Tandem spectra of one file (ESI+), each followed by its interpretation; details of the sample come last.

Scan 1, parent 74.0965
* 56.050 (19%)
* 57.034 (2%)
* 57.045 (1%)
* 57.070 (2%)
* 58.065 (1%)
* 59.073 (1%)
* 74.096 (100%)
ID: Ion formula probably C4H12N+. RT 4.7 min.

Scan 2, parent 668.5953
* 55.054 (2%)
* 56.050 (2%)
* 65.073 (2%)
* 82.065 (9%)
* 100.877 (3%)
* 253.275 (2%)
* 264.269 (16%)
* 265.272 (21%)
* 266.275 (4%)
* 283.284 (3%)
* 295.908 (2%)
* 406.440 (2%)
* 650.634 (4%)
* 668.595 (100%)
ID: The ion is C42H79NNaO3+. Another ion of the same compound would help confirm this. RT 4.7 min.

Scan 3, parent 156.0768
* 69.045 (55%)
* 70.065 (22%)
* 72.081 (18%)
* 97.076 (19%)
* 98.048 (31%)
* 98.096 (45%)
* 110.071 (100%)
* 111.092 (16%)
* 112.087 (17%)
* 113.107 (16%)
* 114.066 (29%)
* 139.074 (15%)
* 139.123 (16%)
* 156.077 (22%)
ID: C6H10N3O2+; most likely C6H9N3O2 as [M+H]+. No structure assigned. RT 4.7 min.
Chance of each structure for C6H9N3O2 [M+H]+: histidine, NC(Cc1c[nH]cn1)C(=O)O, p=43%; other, p=57%
Annotated peaks: 69.045 C3H5N2+; 70.065 C4H8N+; 72.081 C4H10N+; 97.076 C5H9N2+; 110.071 C5H8N3+; 112.087 C5H10N3+; 114.066 C4H8N3O+; 139.074 C6H9N3O+•; 156.077 C6H10N3O2+ precursor

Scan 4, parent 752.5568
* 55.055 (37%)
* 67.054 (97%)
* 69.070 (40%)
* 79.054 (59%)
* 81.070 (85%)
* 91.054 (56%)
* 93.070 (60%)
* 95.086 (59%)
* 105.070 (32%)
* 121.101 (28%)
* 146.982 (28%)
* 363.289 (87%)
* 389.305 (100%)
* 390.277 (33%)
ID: Likely the lipid PE O-38:5 (C43H78NO7P, [M+H]+). RT 4.7 min.
Annotated peaks: 55.055 C4H7+; 67.054 C5H7+; 69.070 C5H9+; 79.054 C6H7+; 81.070 C6H9+; 91.054 C7H7+; 93.070 C7H9+; 95.086 C7H11+; 105.070 C8H9+; 121.101 C9H13+; 363.289 C23H39O3+; 389.305 C25H41O3+; 390.277 C20H41NO4P+

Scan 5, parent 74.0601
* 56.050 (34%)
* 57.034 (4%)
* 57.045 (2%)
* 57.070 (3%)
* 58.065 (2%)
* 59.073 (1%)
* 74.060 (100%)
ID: C3H8NO+; most likely C3H7NO as [M+H]+. No structure assigned. RT 4.8 min.
Chance of each structure for C3H7NO [M+H]+: Aminoacetone, CC(=O)CN, p=42%; Acetone oxime, CC(C)=NO, p=6%; N-Methylacetamide, CNC(C)=O, p=3%; 3-Aminopropanal, NCCC=O, p=3%; other, p=46%
Annotated peaks: 56.050 C3H6N+; 57.034 C3H5O+; 74.060 C3H8NO+ precursor

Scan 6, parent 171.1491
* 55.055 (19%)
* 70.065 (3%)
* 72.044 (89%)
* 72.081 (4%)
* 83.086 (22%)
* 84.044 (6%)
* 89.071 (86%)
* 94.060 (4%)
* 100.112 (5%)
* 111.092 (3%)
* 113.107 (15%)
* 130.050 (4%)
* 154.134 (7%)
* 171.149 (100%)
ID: C9H19N2O+; most likely C9H18N2O as [M+H]+. No structure assigned. RT 4.8 min.
Chance of each structure for C9H18N2O [M+H]+: 3-Cyclohexyl-1,1-dimethylurea, CN(C)C(=O)NC1CCCCC1, p=27%; other, p=73%
Annotated peaks: 55.055 C4H7+; 72.044 C3H6NO+; 72.081 C4H10N+; 83.086 C6H11+; 84.044 C4H6NO+; 89.071 C3H9N2O+; 100.112 C6H14N+; 113.107 C6H13N2+; 171.149 C9H19N2O+ precursor

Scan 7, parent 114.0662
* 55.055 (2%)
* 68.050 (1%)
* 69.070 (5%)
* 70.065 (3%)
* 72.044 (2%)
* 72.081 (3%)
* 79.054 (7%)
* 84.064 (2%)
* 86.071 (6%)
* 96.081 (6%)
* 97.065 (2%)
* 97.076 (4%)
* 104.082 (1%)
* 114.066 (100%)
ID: The ion is C4H8N3O+. RT 4.9 min.

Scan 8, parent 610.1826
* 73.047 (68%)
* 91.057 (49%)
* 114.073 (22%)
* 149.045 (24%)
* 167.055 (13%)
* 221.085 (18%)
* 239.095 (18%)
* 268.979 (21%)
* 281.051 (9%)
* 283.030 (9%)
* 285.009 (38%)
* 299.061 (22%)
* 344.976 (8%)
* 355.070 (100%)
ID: Likely siloxane background ion. RT 4.9 min.

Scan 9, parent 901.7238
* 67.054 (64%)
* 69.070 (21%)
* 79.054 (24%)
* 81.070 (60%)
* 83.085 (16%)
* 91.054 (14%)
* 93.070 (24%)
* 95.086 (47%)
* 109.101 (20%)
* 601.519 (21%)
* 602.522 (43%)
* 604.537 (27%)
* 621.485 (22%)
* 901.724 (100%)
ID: Ion formula probably C57H98NaO6+. RT 4.9 min.
Annotated peaks: 67.054 C5H7+; 69.070 C5H9+; 79.054 C6H7+; 81.070 C6H9+; 83.085 C6H11+; 91.054 C7H7+; 93.070 C7H9+; 95.086 C7H11+; 109.101 C8H13+; 601.519 C39H69O4+; 621.485 C39H66NaO4+; 901.724 C57H98NaO6+ precursor

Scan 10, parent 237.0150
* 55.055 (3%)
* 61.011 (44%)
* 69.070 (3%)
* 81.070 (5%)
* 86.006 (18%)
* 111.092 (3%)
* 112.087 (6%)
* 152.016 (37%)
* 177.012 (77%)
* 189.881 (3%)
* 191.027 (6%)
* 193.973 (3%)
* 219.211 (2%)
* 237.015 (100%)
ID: Tentatively 2-(4,5-dihydro-1,3-thiazol-2-yl)-1,3-benzothiazol-6-ol, Oc1ccc2nc(C3=NCCS3)sc2c1 (C10H8N2OS2, [M+H]+). Class: Benzothiazoles. RT 4.9 min.
Chance of each structure for C10H8N2OS2 [M+H]+: 2-(4,5-dihydro-1,3-thiazol-2-yl)-1,3-benzothiazol-6-ol, Oc1ccc2nc(C3=NCCS3)sc2c1, p=53%; other, p=47%
Annotated peaks: 61.011 C2H5S+; 86.006 C3H4NS+; 152.016 C7H6NOS+; 177.012 C8H5N2OS+; 191.027 C9H7N2OS+; 237.015 C10H9N2OS2+ precursor

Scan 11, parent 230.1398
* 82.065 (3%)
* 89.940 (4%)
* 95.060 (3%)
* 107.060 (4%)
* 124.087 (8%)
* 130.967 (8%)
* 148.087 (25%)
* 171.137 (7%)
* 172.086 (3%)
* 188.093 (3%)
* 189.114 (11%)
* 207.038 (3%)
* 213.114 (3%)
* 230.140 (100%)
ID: Ion formula probably C12H16N5+. A better scan would help confirm this. RT 4.9 min.
Annotated peaks: 82.065 C5H8N+; 95.060 C5H7N2+; 107.060 C6H7N2+; 124.087 C6H10N3+; 148.087 C8H10N3+; 172.086 C10H10N3+; 188.093 C9H10N5+; 189.114 C10H13N4+; 213.114 C12H13N4+; 230.140 C12H16N5+ precursor

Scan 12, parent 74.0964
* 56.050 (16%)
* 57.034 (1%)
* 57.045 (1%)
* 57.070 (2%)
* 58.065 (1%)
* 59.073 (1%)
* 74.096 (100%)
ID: Ion formula probably C4H12N+. RT 4.9 min.

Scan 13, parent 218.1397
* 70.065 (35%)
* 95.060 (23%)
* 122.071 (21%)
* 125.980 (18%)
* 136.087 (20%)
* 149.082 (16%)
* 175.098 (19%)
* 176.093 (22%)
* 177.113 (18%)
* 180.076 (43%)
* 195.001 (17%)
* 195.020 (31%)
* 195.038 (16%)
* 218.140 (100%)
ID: The ion is C11H16N5+. Another ion of the same compound would help confirm this. RT 4.9 min.
Annotated peaks: 70.065 C4H8N+; 95.060 C5H7N2+; 122.071 C6H8N3+; 136.087 C7H10N3+; 149.082 C7H9N4+; 175.098 C9H11N4+; 176.093 C8H10N5+; 218.140 C11H16N5+ precursor

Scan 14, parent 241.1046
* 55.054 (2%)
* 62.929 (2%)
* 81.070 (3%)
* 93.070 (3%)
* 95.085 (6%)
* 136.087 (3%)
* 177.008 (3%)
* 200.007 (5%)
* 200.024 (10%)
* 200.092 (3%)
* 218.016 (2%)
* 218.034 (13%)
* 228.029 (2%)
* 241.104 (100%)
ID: Low-mass fragments fit 136.087 C7H10N3+, 95.085 C7H11+, 81.070 C6H9+, 55.054 C4H7+. No formula scored well. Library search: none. RT 4.9 min.

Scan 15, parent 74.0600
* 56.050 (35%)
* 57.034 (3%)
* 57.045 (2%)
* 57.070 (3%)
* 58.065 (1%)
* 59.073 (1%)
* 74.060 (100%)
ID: C3H8NO+; most likely C3H7NO as [M+H]+. No structure assigned. RT 4.9 min.
Chance of each structure for C3H7NO [M+H]+: Aminoacetone, CC(=O)CN, p=42%; Acetone oxime, CC(C)=NO, p=6%; N-Methylacetamide, CNC(C)=O, p=3%; 3-Aminopropanal, NCCC=O, p=3%; other, p=46%
Annotated peaks: 56.050 C3H6N+; 57.034 C3H5O+; 74.060 C3H8NO+ precursor

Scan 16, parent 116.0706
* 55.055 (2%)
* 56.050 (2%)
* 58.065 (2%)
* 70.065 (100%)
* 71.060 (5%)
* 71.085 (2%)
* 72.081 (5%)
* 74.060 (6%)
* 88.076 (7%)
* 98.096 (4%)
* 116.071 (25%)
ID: Likely Proline, O=C(O)C1CCCN1 (C5H9NO2, [M+H]+). Class: Carboxylic acids and derivatives. RT 5.0 min.
Chance of each structure for C5H9NO2 [M+H]+: Proline, O=C(O)C1CCCN1, p=81%; other, p=19%
Annotated peaks: 70.065 C4H8N+ pyrrolinium (proline/pyrrolidine immonium); 72.081 C4H10N+; 74.060 C3H8NO+; 88.076 C4H10NO+; 116.071 C5H10NO2+ precursor

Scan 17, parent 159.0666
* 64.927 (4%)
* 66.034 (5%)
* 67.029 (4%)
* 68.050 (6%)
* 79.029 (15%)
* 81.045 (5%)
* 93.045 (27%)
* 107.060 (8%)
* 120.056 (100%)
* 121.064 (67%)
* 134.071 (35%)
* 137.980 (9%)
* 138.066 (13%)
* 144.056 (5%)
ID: Ion formula probably C8H7N4+. The call may need more than this one scan. RT 5.1 min.
Annotated peaks: 66.034 C4H4N+; 79.029 C4H3N2+; 81.045 C4H5N2+; 93.045 C5H5N2+; 120.056 C6H6N3+

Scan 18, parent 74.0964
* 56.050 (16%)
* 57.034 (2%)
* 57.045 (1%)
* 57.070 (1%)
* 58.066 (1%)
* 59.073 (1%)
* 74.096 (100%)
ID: Ion formula probably C4H12N+. RT 5.1 min.

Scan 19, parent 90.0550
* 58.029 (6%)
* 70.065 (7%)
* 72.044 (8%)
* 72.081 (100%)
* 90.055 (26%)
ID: The ion is C3H8NO2+. Much of the strong signal is not assigned to this ion. RT 5.1 min.

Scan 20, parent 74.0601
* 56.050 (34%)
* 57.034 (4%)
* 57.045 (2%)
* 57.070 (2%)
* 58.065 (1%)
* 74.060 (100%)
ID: C3H8NO+; most likely C3H7NO as [M+H]+. No structure assigned. RT 5.2 min.
Chance of each structure for C3H7NO [M+H]+: Aminoacetone, CC(=O)CN, p=45%; other, p=55%
Annotated peaks: 56.050 C3H6N+; 57.034 C3H5O+; 74.060 C3H8NO+ precursor

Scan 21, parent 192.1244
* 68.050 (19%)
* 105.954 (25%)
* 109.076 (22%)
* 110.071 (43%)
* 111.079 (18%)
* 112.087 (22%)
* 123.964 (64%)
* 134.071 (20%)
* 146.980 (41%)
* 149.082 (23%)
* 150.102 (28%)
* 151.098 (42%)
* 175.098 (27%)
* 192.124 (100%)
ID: The ion is C9H14N5+. RT 5.2 min.
Annotated peaks: 68.050 C4H6N+; 109.076 C6H9N2+; 110.071 C5H8N3+; 112.087 C5H10N3+; 134.071 C7H8N3+; 149.082 C7H9N4+; 150.102 C8H12N3+; 151.098 C7H11N4+; 175.098 C9H11N4+; 192.124 C9H14N5+ precursor

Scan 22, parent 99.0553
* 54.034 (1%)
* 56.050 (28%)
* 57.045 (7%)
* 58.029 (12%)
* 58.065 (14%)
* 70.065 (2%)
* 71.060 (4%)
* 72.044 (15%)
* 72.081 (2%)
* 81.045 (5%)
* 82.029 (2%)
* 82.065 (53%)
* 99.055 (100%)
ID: C4H7N2O+; most likely C4H6N2O as [M+H]+. No structure assigned. RT 5.2 min.

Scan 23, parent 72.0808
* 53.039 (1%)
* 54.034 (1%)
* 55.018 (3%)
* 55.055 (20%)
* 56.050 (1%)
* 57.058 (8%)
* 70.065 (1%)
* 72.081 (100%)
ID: C4H10N+; most likely C4H9N as [M+H]+. No structure assigned. RT 5.2 min.
Chance of each structure: Pyrrolidine, C1CCNC1 as [M+H]+, p=12%; 1-amino-2-methylpropan-2-ol, CC(C)(O)CN as [M+H-H2O]+, p=5%; other, p=83%
Annotated peaks: 55.055 C4H7+; 56.050 C3H6N+; 72.081 C4H10N+ precursor

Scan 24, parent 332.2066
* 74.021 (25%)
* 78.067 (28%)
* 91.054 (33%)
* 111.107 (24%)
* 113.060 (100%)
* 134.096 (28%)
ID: Low-mass fragments fit 113.060 C6H9O2+, 91.054 C7H7+. Possible markers: 91.054 (benzyl or tropylium). Ranked ion formulas (unconfirmed): C16H30NO6+ (58% of fragment height). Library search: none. RT 5.2 min.

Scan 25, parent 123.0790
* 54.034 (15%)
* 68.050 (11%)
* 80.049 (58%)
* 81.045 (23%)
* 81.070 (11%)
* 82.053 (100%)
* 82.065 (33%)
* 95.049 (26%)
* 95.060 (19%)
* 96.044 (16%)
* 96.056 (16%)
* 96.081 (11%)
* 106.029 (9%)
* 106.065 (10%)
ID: Low-mass fragments fit 96.056 C4H6N3+, 95.060 C5H7N2+, 95.049 C6H7O+, 82.065 C5H8N+, 81.070 C6H9+, 81.045 C4H5N2+, 80.049 C5H6N+, 68.050 C4H6N+, 54.034 C3H4N+. No formula scored well. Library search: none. RT 5.2 min.

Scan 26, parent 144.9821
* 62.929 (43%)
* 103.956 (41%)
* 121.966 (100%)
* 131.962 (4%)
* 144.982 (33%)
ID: Likely inorganic or metal-containing ion. RT 5.2 min.

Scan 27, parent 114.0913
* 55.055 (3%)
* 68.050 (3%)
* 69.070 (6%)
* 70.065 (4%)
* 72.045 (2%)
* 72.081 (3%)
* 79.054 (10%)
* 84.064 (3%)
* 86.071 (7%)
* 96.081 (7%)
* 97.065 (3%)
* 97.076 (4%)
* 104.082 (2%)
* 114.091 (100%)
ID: C6H12NO+; most likely C6H11NO as [M+H]+. No structure assigned. RT 5.3 min.
Chance of each structure: Caprolactam, OC1=NCCCCC1 as [M+H]+, p=23%; Leucine, CC(C)CC(N)C(=O)O as [M+H-H2O]+, p=6%; Cyclohexanone oxime, ON=C1CCCCC1 as [M+H]+, p=5%; other, p=66%
Annotated peaks: 55.055 C4H7+; 68.050 C4H6N+; 69.070 C5H9+; 70.065 C4H8N+; 72.045 C3H6NO+; 72.081 C4H10N+; 79.054 C6H7+; 96.081 C6H10N+; 97.065 C6H9O+; 114.091 C6H12NO+ precursor

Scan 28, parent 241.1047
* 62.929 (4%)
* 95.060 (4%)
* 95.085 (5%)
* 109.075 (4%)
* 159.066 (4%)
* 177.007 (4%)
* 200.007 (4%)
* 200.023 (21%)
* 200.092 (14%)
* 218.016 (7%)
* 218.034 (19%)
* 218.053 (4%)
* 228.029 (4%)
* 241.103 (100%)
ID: Low-mass fragments fit 95.060 C5H7N2+. No formula scored well. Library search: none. RT 5.3 min.

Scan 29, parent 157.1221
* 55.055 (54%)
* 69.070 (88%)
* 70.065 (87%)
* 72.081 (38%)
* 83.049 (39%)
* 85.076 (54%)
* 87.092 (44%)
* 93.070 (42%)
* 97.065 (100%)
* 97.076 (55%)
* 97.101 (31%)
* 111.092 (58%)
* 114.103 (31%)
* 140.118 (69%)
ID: Losses from the precursor: C2H4O2 to 97.101. Low-mass fragments fit 140.118 C7H14N3+, 114.103 C5H12N3+, 111.092 C6H11N2+, 97.101 C7H13+, 97.076 C5H9N2+, 97.065 C6H9O+, 87.092 C4H11N2+, 85.076 C4H9N2+, 83.049 C5H7O+, 69.070 C5H9+, 55.055 C4H7+. No formula scored well. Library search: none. RT 5.3 min.

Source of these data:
MS platform: Q Exactive
Preparation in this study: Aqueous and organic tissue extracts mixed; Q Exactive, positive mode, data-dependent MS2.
Run details: method: Q Exactive, positive mode, ddMS2; run type: pooled QC
Project: Mice GIMap Oesophagus Positive
